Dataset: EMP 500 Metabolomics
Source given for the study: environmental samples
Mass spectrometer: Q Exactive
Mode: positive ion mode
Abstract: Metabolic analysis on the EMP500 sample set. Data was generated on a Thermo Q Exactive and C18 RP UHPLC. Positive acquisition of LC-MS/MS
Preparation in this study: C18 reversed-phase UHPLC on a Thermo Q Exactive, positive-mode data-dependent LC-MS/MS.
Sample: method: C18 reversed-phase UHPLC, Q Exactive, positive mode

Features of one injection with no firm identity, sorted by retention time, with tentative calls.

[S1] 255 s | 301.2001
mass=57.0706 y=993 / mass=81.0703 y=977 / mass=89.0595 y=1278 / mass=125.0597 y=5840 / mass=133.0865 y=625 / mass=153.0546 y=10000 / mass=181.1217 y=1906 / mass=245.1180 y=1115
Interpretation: Tentative composition C16H29O5+. Another ion of the same compound would help confirm this.
Assigned peaks: m/z 57.0706 C4H9+ | m/z 81.0703 C6H9+ | m/z 89.0595 C4H9O2+ | m/z 125.0597 C7H9O2+ loss of C9H20O3 | m/z 133.0865 C6H13O3+ loss of C10H16O2 | m/z 153.0546 C8H9O3+ loss of C8H20O2 | m/z 181.1217 C11H17O2+ loss of C5H12O3

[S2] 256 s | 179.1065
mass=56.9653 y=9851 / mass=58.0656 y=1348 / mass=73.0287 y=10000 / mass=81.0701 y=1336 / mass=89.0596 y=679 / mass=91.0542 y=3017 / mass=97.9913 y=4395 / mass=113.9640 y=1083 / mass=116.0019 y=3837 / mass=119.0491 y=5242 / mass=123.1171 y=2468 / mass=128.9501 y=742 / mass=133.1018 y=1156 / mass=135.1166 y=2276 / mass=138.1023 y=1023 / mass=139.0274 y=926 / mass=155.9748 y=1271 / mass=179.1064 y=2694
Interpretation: Likely formula C11H14O2 ([M+H]+, ion C11H15O2+).
Assigned peaks: m/z 73.0287 C3H5O2+ loss of C8H10 | m/z 81.0701 C6H9+ loss of C5H6O2 | m/z 91.0542 C7H7+ loss of C4H8O2 | m/z 119.0491 C8H7O+ loss of C3H8O | m/z 123.1171 C9H15+ loss of C2O2 | m/z 133.1018 C10H13+ loss of CH2O2 | m/z 135.1166 C10H15+ loss of CO2 | m/z 179.1064 C11H15O2+ (precursor)

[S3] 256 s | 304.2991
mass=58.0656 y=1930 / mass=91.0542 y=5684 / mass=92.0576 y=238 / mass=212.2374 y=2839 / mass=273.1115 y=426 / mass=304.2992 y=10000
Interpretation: [M]+ of C21H38N; a weak lead is Benzododecinium, CCCCCCCCCCCC[N+](C)(C)Cc1ccccc1 or something close to it.
Assigned peaks: m/z 58.0656 C3H8N+ | m/z 91.0542 C7H7+ | m/z 212.2374 C14H30N+ loss of C7H8 | m/z 304.2992 C21H38N+ (precursor)
Ranked candidates for C21H38N [M]+: Benzododecinium, CCCCCCCCCCCC[N+](C)(C)Cc1ccccc1: 70% | none of these: 30%

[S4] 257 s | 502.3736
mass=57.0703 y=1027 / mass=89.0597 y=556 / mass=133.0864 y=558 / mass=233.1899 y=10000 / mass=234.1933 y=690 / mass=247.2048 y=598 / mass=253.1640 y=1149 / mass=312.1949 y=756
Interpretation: Tentative composition C27H52NO7+.
Assigned peaks: m/z 57.0703 C4H9+ | m/z 233.1899 C16H25O+ | m/z 247.2048 C17H27O+ | m/z 253.1640 C11H25O6+
Ranked candidates for C27H48O7 [M+NH4]+: CCCCCCCCCc1ccccc1OCCOCCOCCOCCOCCOCCO: 17% | CCCCCCCCCc1ccc(OCCOCCOCCOCCOCCOCCO)cc1: 9% | none of these: 74%

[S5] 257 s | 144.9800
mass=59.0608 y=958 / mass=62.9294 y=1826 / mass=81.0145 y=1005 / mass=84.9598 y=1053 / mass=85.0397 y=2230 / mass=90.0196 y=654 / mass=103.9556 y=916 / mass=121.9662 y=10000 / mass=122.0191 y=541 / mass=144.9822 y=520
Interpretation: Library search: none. No confident formula. Mass differences fit C2H4O2 to 84.9598.

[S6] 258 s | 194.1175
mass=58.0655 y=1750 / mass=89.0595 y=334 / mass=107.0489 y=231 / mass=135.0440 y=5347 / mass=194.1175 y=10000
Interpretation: Likely formula C11H16NO2 ([M]+, ion C11H16NO2+).
Assigned peaks: m/z 58.0655 C3H8N+ loss of C8H8O2 | m/z 107.0489 C7H7O+ loss of C4H9NO | m/z 135.0440 C8H7O2+ loss of C3H9N | m/z 194.1175 C11H16NO2+ (precursor)
Ranked candidates for C11H16NO2 [M]+: (4-carboxyphenyl)methyl-trimethylazanium, C[N+](C)(C)Cc1ccc(C(=O)O)cc1: 57% | (3-carboxyphenyl)methyl-trimethylazanium, C[N+](C)(C)Cc1cccc(C(=O)O)c1: 6% | none of these: 37%

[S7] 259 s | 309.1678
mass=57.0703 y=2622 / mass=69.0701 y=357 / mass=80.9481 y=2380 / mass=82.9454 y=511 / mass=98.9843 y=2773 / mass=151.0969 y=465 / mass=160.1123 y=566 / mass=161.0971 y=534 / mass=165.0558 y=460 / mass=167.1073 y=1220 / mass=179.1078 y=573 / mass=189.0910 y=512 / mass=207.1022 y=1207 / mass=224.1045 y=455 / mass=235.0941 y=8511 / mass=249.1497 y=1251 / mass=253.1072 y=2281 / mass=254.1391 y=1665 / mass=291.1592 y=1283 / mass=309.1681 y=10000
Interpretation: Tentative composition C17H25O5+. Possibly formed in the source.

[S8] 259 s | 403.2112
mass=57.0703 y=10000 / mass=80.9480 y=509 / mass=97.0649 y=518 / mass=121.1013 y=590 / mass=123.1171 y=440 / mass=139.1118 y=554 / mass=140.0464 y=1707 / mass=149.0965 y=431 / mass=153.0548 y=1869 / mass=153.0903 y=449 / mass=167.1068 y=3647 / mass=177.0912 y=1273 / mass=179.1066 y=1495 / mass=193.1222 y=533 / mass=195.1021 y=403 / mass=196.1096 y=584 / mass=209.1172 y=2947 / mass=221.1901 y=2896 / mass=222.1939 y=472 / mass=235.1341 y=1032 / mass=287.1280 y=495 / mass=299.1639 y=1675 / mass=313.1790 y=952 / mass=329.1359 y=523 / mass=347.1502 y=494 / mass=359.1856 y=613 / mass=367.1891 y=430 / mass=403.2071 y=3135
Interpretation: Likely formula C23H30O6 ([M+H]+, ion C23H31O6+).
Assigned peaks: m/z 57.0703 C4H9+ | m/z 97.0649 C6H9O+ | m/z 121.1013 C9H13+ | m/z 123.1171 C9H15+ | m/z 139.1118 C9H15O+ | m/z 140.0464 C7H8O3+• | m/z 149.0965 C10H13O+ | m/z 153.0548 C8H9O3+ | m/z 153.0903 C9H13O2+ | m/z 167.1068 C10H15O2+ | m/z 177.0912 C11H13O2+ | m/z 179.1066 C11H15O2+ | m/z 193.1222 C12H17O2+ | m/z 195.1021 C11H15O3+ | m/z 209.1172 C12H17O3+ loss of C11H14O3 | m/z 221.1901 C15H25O+ loss of C8H6O5 | m/z 235.1341 C14H19O3+ loss of C9H12O3 | m/z 287.1280 C17H19O4+ loss of C6H12O2 | m/z 299.1639 C19H23O3+ loss of C4H8O3 | m/z 313.1790 C20H25O3+ loss of C3H6O3 | m/z 347.1502 C19H23O6+ loss of C4H8 | m/z 359.1856 C21H27O5+ loss of C2H4O | m/z 367.1891 C23H27O4+ loss of 2 H2O | m/z 403.2071 C23H31O6+ (precursor)

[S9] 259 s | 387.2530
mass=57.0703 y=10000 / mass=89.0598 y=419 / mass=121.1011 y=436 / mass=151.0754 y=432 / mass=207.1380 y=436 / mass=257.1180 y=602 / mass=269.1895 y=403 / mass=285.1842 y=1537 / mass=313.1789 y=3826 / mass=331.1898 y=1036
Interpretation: Likely formula C24H34O4 ([M+H]+, ion C24H35O4+).
Assigned peaks: m/z 57.0703 C4H9+ | m/z 121.1011 C9H13+ | m/z 151.0754 C9H11O2+ | m/z 207.1380 C13H19O2+ loss of C11H16O2 | m/z 257.1180 C16H17O3+ loss of C8H18O | m/z 269.1895 C19H25O+ loss of C5H10O3 | m/z 285.1842 C19H25O2+ loss of C5H10O2 | m/z 313.1789 C20H25O3+ loss of C4H10O | m/z 331.1898 C20H27O4+ loss of C4H8

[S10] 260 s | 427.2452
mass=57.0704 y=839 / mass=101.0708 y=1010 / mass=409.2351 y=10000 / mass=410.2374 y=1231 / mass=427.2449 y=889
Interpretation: Tentative composition C24H36NaO5+.
Assigned peaks: m/z 57.0704 C4H9+ | m/z 409.2351 C24H34NaO4+ loss of H2O | m/z 427.2449 C24H36NaO5+ (precursor)

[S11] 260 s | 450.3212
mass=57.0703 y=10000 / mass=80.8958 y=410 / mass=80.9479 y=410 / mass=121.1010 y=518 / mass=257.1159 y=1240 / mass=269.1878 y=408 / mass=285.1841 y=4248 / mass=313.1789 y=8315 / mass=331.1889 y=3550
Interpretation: Likely formula C26H40O5 ([M+NH4]+, ion C26H44NO5+). Much of the strong signal is not assigned to this ion.

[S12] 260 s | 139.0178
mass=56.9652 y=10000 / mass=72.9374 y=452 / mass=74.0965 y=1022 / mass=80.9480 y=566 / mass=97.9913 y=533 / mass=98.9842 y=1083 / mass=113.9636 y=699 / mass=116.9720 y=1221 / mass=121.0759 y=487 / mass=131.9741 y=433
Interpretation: Reads as inorganic or metal-containing ion.

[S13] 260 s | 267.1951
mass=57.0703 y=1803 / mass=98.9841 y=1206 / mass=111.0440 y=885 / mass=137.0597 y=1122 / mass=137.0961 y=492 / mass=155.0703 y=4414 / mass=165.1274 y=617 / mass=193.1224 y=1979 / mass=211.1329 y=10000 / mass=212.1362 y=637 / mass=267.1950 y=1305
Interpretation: Likely formula C16H26O3 ([M+H]+, ion C16H27O3+).
Assigned peaks: m/z 57.0703 C4H9+ | m/z 111.0440 C6H7O2+ loss of C10H20O | m/z 137.0597 C8H9O2+ loss of C8H18O | m/z 137.0961 C9H13O+ loss of C7H14O2 | m/z 155.0703 C8H11O3+ loss of C8H16 | m/z 165.1274 C11H17O+ loss of C5H10O2 | m/z 193.1224 C12H17O2+ loss of C4H10O | m/z 211.1329 C12H19O3+ loss of C4H8 | m/z 267.1950 C16H27O3+ (precursor)

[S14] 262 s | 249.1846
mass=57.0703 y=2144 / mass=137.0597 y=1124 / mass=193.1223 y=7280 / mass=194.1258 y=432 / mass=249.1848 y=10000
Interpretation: Likely 3',5'-Bis(tert-butyl)-4'-hydroxyacetophenone, CC(=O)c1cc(C(C)(C)C)c(O)c(C(C)(C)C)c1 (C16H24O2, [M+H]+).
Assigned peaks: m/z 57.0703 C4H9+ (piece *C(C)(C)C) | m/z 137.0597 C8H9O2+ loss of C8H16 | m/z 193.1223 C12H17O2+ (piece *c1cc(C(C)=O)cc(C(C)(C)C)c1O) | m/z 249.1848 C16H25O2+ (precursor)
Ranked candidates for C16H24O2 [M+H]+: 3',5'-Bis(tert-butyl)-4'-hydroxyacetophenone, CC(=O)c1cc(C(C)(C)C)c(O)c(C(C)(C)C)c1: 76% | 1-(3,5-ditert-butyl-2-hydroxyphenyl)ethanone, CC(=O)c1cc(C(C)(C)C)cc(C(C)(C)C)c1O: 3% | 7-tert-butyl-2,2,8-trimethyl-3,4-dihydrochromen-6-ol, Cc1c2c(cc(O)c1C(C)(C)C)CCC(C)(C)O2: 3% | none of these: 18%

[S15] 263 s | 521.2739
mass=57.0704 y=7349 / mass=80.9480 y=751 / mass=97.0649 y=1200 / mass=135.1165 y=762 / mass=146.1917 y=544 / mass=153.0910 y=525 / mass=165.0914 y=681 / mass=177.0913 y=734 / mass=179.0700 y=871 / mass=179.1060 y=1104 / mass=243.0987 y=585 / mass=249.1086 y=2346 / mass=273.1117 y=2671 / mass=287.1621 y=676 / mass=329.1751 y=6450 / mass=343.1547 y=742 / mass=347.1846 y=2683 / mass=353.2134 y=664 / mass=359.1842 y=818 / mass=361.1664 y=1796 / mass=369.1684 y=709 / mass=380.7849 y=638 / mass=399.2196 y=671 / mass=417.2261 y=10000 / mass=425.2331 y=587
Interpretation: Likely formula C28H40O9 ([M+H]+, ion C28H41O9+).
Assigned peaks: m/z 57.0704 C4H9+ | m/z 97.0649 C6H9O+ | m/z 135.1165 C10H15+ | m/z 153.0910 C9H13O2+ | m/z 165.0914 C10H13O2+ | m/z 177.0913 C11H13O2+ | m/z 179.0700 C10H11O3+ | m/z 179.1060 C11H15O2+ | m/z 273.1117 C16H17O4+ | m/z 329.1751 C20H25O4+ loss of C8H16O5 | m/z 343.1547 C20H23O5+ loss of C8H18O4 | m/z 347.1846 C20H27O5+ loss of C8H14O4 | m/z 359.1842 C21H27O5+ loss of C7H14O4 | m/z 361.1664 C20H25O6+ loss of C8H16O3 | m/z 417.2261 C24H33O6+ loss of C4H8O3 | m/z 425.2331 C26H33O5+ loss of C2H8O4

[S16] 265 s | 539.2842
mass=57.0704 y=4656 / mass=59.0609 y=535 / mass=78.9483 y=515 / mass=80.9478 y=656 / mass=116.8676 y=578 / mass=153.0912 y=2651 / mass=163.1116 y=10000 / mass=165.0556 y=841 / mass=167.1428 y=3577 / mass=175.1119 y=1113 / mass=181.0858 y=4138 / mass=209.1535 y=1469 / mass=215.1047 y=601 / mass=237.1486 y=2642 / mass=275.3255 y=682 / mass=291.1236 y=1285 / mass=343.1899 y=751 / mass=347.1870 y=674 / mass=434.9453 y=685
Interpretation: Tentative composition C28H43O10+. Another ion of the same compound would help confirm this.
Assigned peaks: m/z 57.0704 C4H9+ | m/z 153.0912 C9H13O2+ | m/z 163.1116 C11H15O+ | m/z 165.0556 C9H9O3+ | m/z 167.1428 C11H19O+ | m/z 175.1119 C12H15O+ | m/z 181.0858 C10H13O3+ | m/z 209.1535 C13H21O2+ | m/z 237.1486 C14H21O3+ | m/z 291.1236 C16H19O5+ | m/z 343.1899 C21H27O4+ loss of C7H16O6 | m/z 347.1870 C20H27O5+ loss of C8H16O5

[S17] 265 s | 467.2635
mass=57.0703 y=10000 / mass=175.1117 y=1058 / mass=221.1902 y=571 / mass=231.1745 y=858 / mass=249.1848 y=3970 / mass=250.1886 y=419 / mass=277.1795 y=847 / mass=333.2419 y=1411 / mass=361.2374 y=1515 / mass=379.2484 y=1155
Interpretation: Tentative composition C25H39O8+. A better scan would help confirm this.
Assigned peaks: m/z 57.0703 C4H9+ | m/z 175.1117 C12H15O+ | m/z 221.1902 C15H25O+ | m/z 231.1745 C16H23O+ | m/z 249.1848 C16H25O2+ | m/z 277.1795 C17H25O3+ loss of C8H14O5 | m/z 333.2419 C21H33O3+ loss of C4H6O5 | m/z 361.2374 C22H33O4+ loss of C3H6O4 | m/z 379.2484 C22H35O5+ loss of C3H4O3

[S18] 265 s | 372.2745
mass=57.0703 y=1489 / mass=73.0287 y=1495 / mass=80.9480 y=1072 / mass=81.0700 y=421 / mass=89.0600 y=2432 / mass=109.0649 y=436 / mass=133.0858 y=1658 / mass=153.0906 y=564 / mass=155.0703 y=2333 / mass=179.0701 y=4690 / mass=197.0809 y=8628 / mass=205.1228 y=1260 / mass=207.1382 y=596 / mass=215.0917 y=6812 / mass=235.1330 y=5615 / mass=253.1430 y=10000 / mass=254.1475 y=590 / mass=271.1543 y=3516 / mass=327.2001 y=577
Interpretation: Likely formula C20H34O5 ([M+NH4]+, ion C20H38NO5+). A better scan would help confirm this.
Assigned peaks: m/z 57.0703 C4H9+ | m/z 73.0287 C3H5O2+ | m/z 81.0700 C6H9+ | m/z 109.0649 C7H9O+ | m/z 153.0906 C9H13O2+ | m/z 155.0703 C8H11O3+ | m/z 179.0701 C10H11O3+ loss of C10H27NO2 | m/z 197.0809 C10H13O4+ loss of C10H25NO | m/z 215.0917 C10H15O5+ loss of C10H23N | m/z 271.1543 C14H23O5+ loss of C6H15N

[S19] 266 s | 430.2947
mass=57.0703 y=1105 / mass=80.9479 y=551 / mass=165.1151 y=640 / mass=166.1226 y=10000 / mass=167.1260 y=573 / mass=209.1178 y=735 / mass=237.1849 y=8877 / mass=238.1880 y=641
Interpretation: Tentative composition C26H40NO4+. Another ion of the same compound would help confirm this.
Assigned peaks: m/z 57.0703 C4H9+ | m/z 166.1226 C10H16NO+ | m/z 209.1178 C12H17O3+ | m/z 237.1849 C15H25O2+ loss of C11H15NO2
